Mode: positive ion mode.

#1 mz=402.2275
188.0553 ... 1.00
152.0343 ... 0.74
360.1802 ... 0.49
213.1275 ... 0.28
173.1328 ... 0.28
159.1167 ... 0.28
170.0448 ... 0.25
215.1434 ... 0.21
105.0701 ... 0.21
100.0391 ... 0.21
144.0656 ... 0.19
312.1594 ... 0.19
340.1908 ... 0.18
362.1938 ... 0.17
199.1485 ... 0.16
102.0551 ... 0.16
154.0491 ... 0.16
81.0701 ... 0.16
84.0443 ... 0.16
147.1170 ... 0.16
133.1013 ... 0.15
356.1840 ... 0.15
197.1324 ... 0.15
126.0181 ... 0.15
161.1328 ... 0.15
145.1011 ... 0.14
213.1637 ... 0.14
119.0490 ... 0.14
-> Mass differences fit C3H6 to 360.1802, C8H13NO5 to 199.1485. Ranked ion formulas (unconfirmed): C23H32NO5+ 0.88. Assuming C23H32NO5+: fragments: 360.1802 C20H26NO5+, 340.1908 C21H26NO3+, 312.1594 C19H22NO3+, 215.1434 C15H19O+, 213.1637 C16H21+, 213.1275 C15H17O+, 199.1485 C15H19+, 197.1324 C15H17+, 188.0553 C7H10NO5+, 170.0448 C7H8NO4+, 154.0491 C7H8NO3+, 152.0343 C7H6NO3+, 147.1170 C11H15+, 145.1011 C11H13+, 144.0656 C6H10NO3+, 133.1013 C10H13+, 126.0181 C5H4NO3+, 119.0490 C8H7O+, 105.0701 C8H9+, 102.0551 C4H8NO2+, 100.0391 C4H6NO2+, 84.0443 C4H6NO+, 81.0701 C6H9+. RT 4.1 min.

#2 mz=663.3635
332.1854 ... 1.00 (C19H26NO4+)
163.1481 ... 0.50 (C12H19+)
188.0554 ... 0.40 (C7H10NO5+)
304.1905 ... 0.40 (C18H26NO3+)
333.1888 ... 0.18
314.1743 ... 0.18 (C19H24NO3+)
152.0342 ... 0.10 (C7H6NO3+)
288.1594 ... 0.08 (C17H22NO3+)
144.0655 ... 0.08 (C6H10NO3+)
305.1932 ... 0.06
189.1271 ... 0.06 (C13H17O+)
164.1517 ... 0.06
147.1168 ... 0.06 (C11H15+)
170.0449 ... 0.04 (C7H8NO4+)
198.0769 ... 0.04
296.1635 ... 0.04
270.1494 ... 0.03
107.0856 ... 0.03
-> Best ion formula, uncertain: C38H51N2O8+. Estimated probability 0.84. RT 4.1 min.

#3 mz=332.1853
188.0553 ... 1.00
163.1481 ... 0.98 (C12H19+)
152.0343 ... 0.54 (C7H6NO3+)
304.1909 ... 0.39 (C18H26NO3+ (loss of CO))
332.1853 ... 0.34 (precursor)
147.1167 ... 0.16 (C11H15+)
144.0655 ... 0.14 (C6H10NO3+)
170.0448 ... 0.14 (C7H8NO4+)
189.1272 ... 0.13 (C13H17O+)
314.1741 ... 0.13 (C19H24NO3+ (loss of H2O))
164.1510 ... 0.11
161.1327 ... 0.10
107.0856 ... 0.10 (C8H11+)
189.0591 ... 0.09
270.1489 ... 0.09 (C17H20NO2+ (loss of C2H6O2))
102.0550 ... 0.08 (C4H8NO2+)
296.1639 ... 0.08 (C19H22NO2+ (loss of 2 H2O))
288.1588 ... 0.07 (C17H22NO3+ (loss of C2H4O))
198.0760 ... 0.07 (C9H12NO4+)
81.0699 ... 0.07 (C6H9+)
84.0445 ... 0.07 (C4H6NO+)
149.1326 ... 0.06 (C11H17+)
100.0392 ... 0.06 (C4H6NO2+)
126.0187 ... 0.06 (C5H4NO3+)
126.0548 ... 0.06 (C6H8NO2+)
305.1931 ... 0.06
156.0652 ... 0.05 (C7H10NO3+)
135.1168 ... 0.05 (C10H15+)
-> Composition C19H26NO4+; not identified further. Estimated probability 1.00. RT 4.1 min.

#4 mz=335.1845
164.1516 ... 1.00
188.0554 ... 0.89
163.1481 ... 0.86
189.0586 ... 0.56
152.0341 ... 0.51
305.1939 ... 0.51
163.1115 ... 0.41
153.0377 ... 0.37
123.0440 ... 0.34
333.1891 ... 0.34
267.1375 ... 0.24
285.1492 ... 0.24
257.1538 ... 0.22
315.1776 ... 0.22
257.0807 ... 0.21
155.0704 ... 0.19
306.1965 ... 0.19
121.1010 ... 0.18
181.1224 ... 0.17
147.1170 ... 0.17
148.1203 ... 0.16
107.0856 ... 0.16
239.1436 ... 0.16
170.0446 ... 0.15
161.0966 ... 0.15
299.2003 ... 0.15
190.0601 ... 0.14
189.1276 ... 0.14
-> Mass differences fit HF to 315.1776, C6H10O4 to 189.1276. Low-mass fragments fit 163.1481 C12H19+, 163.1115 C11H15O+, 155.0704 C8H11O3+, 147.1170 C11H15+, 123.0440 C7H7O2+, 121.1010 C9H13+, 107.0856 C8H11+. RT 4.1 min.

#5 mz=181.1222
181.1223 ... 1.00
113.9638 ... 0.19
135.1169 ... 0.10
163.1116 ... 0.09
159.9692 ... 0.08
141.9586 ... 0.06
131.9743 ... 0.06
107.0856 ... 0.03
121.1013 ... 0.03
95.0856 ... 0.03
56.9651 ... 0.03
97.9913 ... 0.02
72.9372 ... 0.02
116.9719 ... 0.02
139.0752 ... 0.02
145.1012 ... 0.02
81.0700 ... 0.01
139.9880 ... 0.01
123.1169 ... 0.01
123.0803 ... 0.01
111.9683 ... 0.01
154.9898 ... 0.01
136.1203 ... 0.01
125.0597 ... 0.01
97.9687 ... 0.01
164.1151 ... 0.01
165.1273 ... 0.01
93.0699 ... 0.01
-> Composition C11H17O2+; not identified further. RT 4.2 min.

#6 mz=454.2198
454.2200 ... 1.00 (precursor)
410.1937 ... 0.32 (C22H29NNaO5+ (loss of C2H4O))
396.1781 ... 0.23 (C21H27NNaO5+ (loss of C3H6O))
452.2039 ... 0.12
352.1514 ... 0.08 (C19H23NNaO4+)
411.1979 ... 0.07
107.0855 ... 0.05 (C8H11+)
397.1815 ... 0.05
436.2078 ... 0.05
105.0700 ... 0.04 (C8H9+)
81.0700 ... 0.03 (C6H9+)
161.1325 ... 0.03
226.0322 ... 0.03 (C7H9NNaO6+)
177.1641 ... 0.03 (C13H21+)
173.1325 ... 0.02
208.0217 ... 0.02 (C7H7NNaO5+)
87.0441 ... 0.02 (C4H7O2+)
102.0550 ... 0.02 (C4H8NO2+)
159.1176 ... 0.02
95.0856 ... 0.02 (C7H11+)
201.1638 ... 0.02 (C15H21+)
188.0553 ... 0.02 (C7H10NO5+)
145.1010 ... 0.02 (C11H13+)
147.1170 ... 0.02 (C11H15+)
437.2113 ... 0.02
83.0856 ... 0.01
97.0648 ... 0.01
393.2028 ... 0.01
-> Best ion formula, uncertain: C24H33NNaO6+. Estimated probability 0.58. RT 4.2 min.

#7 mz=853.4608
438.2251 ... 1.00 (C24H33NNaO5+)
210.0373 ... 0.36 (C7H9NNaO5+)
439.2284 ... 0.23
420.2146 ... 0.13 (C24H31NNaO4+)
269.1874 ... 0.06 (C17H26NaO+)
394.1984 ... 0.05 (C22H29NNaO4+)
-> Best ion formula, uncertain: C48H66N2NaO10+. Another ion of the same compound would help confirm this. Estimated probability 0.55. RT 4.3 min.

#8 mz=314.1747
170.0448 ... 1.00
286.1800 ... 0.90 (C18H24NO2+ (loss of CO))
163.1481 ... 0.71 (C12H19+)
126.0550 ... 0.37 (C6H8NO2+)
296.1644 ... 0.29 (C19H22NO2+ (loss of H2O))
147.1168 ... 0.24 (C11H15+)
138.0550 ... 0.24 (C7H8NO2+)
287.1834 ... 0.18
314.1750 ... 0.18 (precursor)
107.0856 ... 0.15 (C8H11+)
133.1012 ... 0.14 (C10H13+)
161.1326 ... 0.14
135.1168 ... 0.13 (C10H15+)
81.0700 ... 0.13 (C6H9+)
180.0656 ... 0.13 (C9H10NO3+)
152.0706 ... 0.11 (C8H10NO2+)
149.1325 ... 0.10 (C11H17+)
204.1021 ... 0.10 (C12H14NO2+)
159.1170 ... 0.10
206.1176 ... 0.09 (C12H16NO2+)
164.1515 ... 0.09
182.0815 ... 0.08 (C9H12NO3+)
145.1013 ... 0.08 (C11H13+)
121.1013 ... 0.07 (C9H13+)
171.0484 ... 0.07
105.0699 ... 0.07 (C8H9+)
297.1673 ... 0.07
192.1020 ... 0.06 (C11H14NO2+)
-> Composition C19H24NO3+; not identified further. Estimated probability 0.95. RT 4.3 min.

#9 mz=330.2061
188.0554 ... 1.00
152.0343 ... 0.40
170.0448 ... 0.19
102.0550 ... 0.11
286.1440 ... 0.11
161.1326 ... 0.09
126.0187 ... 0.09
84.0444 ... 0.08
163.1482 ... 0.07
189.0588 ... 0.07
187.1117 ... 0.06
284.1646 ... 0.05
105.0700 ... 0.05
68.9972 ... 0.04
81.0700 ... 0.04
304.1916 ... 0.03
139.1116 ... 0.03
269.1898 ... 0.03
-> Best ion formula, uncertain: C20H28NO3+. Much of the strong signal is not assigned to this ion. RT 4.3 min.

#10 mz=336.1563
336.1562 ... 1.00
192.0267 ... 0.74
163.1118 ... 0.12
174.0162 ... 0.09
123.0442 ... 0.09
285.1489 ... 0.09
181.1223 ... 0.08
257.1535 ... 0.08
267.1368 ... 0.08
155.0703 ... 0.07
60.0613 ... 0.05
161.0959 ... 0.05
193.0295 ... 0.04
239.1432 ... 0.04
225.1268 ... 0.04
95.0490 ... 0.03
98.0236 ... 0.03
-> Best ion formula, uncertain: C19H23NNaO3+. Another ion of the same compound would help confirm this. RT 4.3 min.

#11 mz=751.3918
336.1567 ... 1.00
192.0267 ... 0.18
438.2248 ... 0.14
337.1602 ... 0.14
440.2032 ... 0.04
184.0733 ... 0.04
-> Ranked ion formulas (unconfirmed): C43H56N2NaO8+ 0.23. RT 4.3 min.

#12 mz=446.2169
161.1326 ... 1.00
152.0342 ... 0.89 (C7H6NO3+)
173.1325 ... 0.71
186.0396 ... 0.66 (C7H8NO5+)
368.2221 ... 0.64 (C23H30NO3+ (loss of CH2O4))
99.0441 ... 0.62 (C5H7O2+)
241.1585 ... 0.58 (C17H21O+)
188.0553 ... 0.58 (C7H10NO5+)
257.1538 ... 0.56 (C17H21O2+)
126.0187 ... 0.55 (C5H4NO3+)
259.1696 ... 0.46 (C17H23O2+)
227.1791 ... 0.44 (C17H23+)
74.0601 ... 0.41 (C3H8NO+)
100.0390 ... 0.40 (C4H6NO2+)
159.1172 ... 0.40
105.0700 ... 0.39 (C8H9+)
144.0654 ... 0.39 (C6H10NO3+)
170.0451 ... 0.38 (C7H8NO4+)
229.1949 ... 0.36 (C17H25+)
243.1744 ... 0.35 (C17H23O+)
102.0550 ... 0.34 (C4H8NO2+)
201.1639 ... 0.33 (C15H21+)
126.0552 ... 0.32 (C6H8NO2+)
180.0655 ... 0.31 (C9H10NO3+)
81.0699 ... 0.30 (C6H9+)
187.1113 ... 0.29 (C13H15O+)
225.1637 ... 0.29 (C17H21+)
199.1481 ... 0.28 (C15H19+)
-> Best ion formula, uncertain: C24H32NO7+. Estimated probability 0.84. RT 4.4 min.

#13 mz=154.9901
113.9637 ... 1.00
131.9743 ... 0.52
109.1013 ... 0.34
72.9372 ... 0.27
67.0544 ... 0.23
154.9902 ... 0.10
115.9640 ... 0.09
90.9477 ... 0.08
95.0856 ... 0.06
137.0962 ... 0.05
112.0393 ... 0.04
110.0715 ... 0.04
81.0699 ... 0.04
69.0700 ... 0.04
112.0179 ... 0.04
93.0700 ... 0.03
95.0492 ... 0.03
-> Probably not a sample metabolite as such: iron adduct ion, FeC4H7N2O+. Estimated probability 0.95. RT 4.4 min.

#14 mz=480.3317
337.2522 ... 1.00 (C24H33O+)
90.0550 ... 0.98 (C3H8NO2+)
440.2036 ... 0.77
396.1783 ... 0.62
426.2995 ... 0.54 (C27H40NO3+ (loss of 3 H2O))
438.2262 ... 0.47
319.2419 ... 0.46 (C24H31+)
227.1432 ... 0.30 (C16H19O+)
172.0966 ... 0.30 (C8H14NO3+)
165.0547 ... 0.29 (C9H9O3+)
209.1326 ... 0.25 (C16H17+)
338.2560 ... 0.24
213.1640 ... 0.22 (C16H21+)
161.1324 ... 0.20
227.1789 ... 0.19 (C17H23+)
336.1443 ... 0.18
427.3030 ... 0.16
320.2458 ... 0.14
199.1481 ... 0.14 (C15H19+)
159.1167 ... 0.13
173.1324 ... 0.13
105.0699 ... 0.13 (C8H9+)
441.2074 ... 0.12
354.1664 ... 0.12
107.0856 ... 0.12 (C8H11+)
210.0380 ... 0.11
397.1819 ... 0.10
188.0552 ... 0.10 (C7H10NO5+)
-> Tentatively Ala-CA, CC(NC(=O)CCC(C)C1CCC2C3C(O)CC4CC(O)CCC4(C)C3CC(O)C12C)C(=O)O or a related isomer (C27H45NO6, [M+H]+). Class: Steroids and steroid derivatives. Estimated probability 0.62. RT 4.4 min.
Ranked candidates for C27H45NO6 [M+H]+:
  Cholylsarcosine, CC(CCC(=O)N(C)CC(=O)O)C1CCC2C3C(O)CC4CC(O)CCC4(C)C3CC(O)C12C: 12%
  Ala-CA, CC(NC(=O)CCC(C)C1CCC2C3C(O)CC4CC(O)CCC4(C)C3CC(O)C12C)C(=O)O: 9%
  CC(CCC(=O)NCCC(=O)O)C1CCC2C3C(O)CC4CC(O)CCC4(C)C3CC(O)C12C: 7%
  COC(=O)CNC(=O)CCC(C)C1CCC2C3C(O)CC4CC(O)CCC4(C)C3CC(O)C12C (in silico): 4%
  something else: 68%

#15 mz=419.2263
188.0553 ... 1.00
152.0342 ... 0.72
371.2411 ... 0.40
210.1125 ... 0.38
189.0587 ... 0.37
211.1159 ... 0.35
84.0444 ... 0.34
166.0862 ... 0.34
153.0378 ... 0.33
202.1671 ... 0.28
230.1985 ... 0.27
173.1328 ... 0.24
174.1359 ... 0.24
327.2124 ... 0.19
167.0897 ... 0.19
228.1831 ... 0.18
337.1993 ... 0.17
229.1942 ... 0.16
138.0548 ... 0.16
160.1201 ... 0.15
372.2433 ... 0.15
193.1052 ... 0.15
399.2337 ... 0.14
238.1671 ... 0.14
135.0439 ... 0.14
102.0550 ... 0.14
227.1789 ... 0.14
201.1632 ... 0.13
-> Low-mass fragments fit 138.0548 C7H8NO2+, 102.0550 C4H8NO2+, 84.0444 C4H6NO+. Often a marker: 84.0444 (glutamate or glutamine fragment); isomers are possible. RT 4.5 min.

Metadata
Organisms in the study include: Alternaria sp. CIGOM4, Penicillium echinulatum CONTIG4, Biatriospora sp. CIGOM2, Penicillium sp. CIGOM10
Mass spectrometer: Q Exactive Plus
Sample: material: fungal solid rice culture extract; extract: methanol-chloroform 1:1, defatted with hexane
Study: SELECTED DEEP SEA SEDIMENT FUNGI CIGOM 20211012
Keywords: marine fungi, deep-sea sediments, metabolomics
